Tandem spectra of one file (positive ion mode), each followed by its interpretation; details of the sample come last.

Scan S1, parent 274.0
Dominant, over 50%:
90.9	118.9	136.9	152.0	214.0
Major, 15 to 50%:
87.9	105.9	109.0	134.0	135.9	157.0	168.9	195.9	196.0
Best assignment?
Likely inorganic or metal-containing ion. Confidence 0.80. Retention time: 8.3 min.

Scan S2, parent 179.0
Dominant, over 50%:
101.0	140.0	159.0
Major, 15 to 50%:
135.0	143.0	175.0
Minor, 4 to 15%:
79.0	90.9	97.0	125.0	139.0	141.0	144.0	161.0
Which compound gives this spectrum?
Ion formula C4H12NaO2S2+; adduct and structure open. This ion alone may not settle the call. Retention time: 8.4 min.

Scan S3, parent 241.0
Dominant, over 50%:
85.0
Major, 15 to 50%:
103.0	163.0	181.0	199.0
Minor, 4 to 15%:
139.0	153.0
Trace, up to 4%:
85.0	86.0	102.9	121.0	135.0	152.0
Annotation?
Likely inorganic or metal-containing ion. Confidence 0.80. Retention time: 8.2 min.

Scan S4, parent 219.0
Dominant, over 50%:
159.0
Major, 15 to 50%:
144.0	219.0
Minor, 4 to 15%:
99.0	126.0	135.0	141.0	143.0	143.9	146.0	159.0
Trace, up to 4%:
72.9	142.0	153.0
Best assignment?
Likely inorganic or metal-containing ion. A better scan would help confirm this. Confidence 0.73. Retention time: 8.4 min.

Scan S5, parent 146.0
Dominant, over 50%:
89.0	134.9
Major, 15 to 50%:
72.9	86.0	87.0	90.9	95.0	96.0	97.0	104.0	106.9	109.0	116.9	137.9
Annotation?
Likely inorganic or metal-containing ion. A better scan would help confirm this. Confidence 0.77. Retention time: 8.2 min.

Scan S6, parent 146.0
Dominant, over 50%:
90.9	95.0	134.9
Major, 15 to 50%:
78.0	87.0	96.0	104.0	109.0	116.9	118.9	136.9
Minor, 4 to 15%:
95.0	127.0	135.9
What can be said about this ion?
Likely inorganic or metal-containing ion. A better scan would help confirm this. Confidence 0.77. Retention time: 8.2 min.

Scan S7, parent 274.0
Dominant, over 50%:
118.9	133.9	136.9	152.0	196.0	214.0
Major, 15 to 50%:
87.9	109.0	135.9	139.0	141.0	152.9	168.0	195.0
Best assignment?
Likely inorganic or metal-containing ion. A better scan would help confirm this. Confidence 0.54. Retention time: 8.3 min.

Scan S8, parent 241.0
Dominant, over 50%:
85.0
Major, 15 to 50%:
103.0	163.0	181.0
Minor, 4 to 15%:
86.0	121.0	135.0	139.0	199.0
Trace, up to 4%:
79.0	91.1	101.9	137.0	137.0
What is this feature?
Likely inorganic or metal-containing ion. Confidence 0.80. Retention time: 8.4 min.

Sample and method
Mass spectrometer: Maxis II HD Bruker q-TOF
Study design: A library of pure natural product standards isolated from various species was analyzed by untargeted LC-MS/MS in positive ion mode to build spectral libraries. of 96-well plates were pooled by column, and blank runs are included.
Run type: standard
Data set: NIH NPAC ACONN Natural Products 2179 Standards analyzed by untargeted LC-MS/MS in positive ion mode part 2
